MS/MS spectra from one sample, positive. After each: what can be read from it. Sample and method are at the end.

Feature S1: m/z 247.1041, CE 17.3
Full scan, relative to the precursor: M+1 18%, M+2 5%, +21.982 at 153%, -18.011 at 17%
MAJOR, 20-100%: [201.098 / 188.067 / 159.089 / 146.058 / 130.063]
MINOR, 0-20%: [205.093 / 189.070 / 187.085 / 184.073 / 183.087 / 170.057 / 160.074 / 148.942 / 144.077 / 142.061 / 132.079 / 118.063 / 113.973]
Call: Losses from the precursor: CH2O2 to 201.098. Fragments with one fitting formula: 132.079 C9H10N+. No confident formula. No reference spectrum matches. It comes off at 87 s.

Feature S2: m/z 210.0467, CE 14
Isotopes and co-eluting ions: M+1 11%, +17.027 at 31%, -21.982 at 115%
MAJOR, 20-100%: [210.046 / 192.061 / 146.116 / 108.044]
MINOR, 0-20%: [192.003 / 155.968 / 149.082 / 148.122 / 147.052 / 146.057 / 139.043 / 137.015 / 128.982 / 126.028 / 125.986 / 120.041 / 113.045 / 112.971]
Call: No confident formula. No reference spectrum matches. It comes off at 81 s.

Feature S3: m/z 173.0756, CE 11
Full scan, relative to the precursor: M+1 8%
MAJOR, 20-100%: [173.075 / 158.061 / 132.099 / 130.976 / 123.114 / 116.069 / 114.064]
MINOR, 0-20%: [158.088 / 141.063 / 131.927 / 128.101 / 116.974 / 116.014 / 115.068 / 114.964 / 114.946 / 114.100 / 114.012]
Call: No confident formula. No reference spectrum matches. It comes off at 85 s.

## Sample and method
Source: Homo sapiens
MS platform: Agilent 6550 QTOF
Method: RPLC positive mode
Material: follicular fluid
Clinical group: unexplained infertility
This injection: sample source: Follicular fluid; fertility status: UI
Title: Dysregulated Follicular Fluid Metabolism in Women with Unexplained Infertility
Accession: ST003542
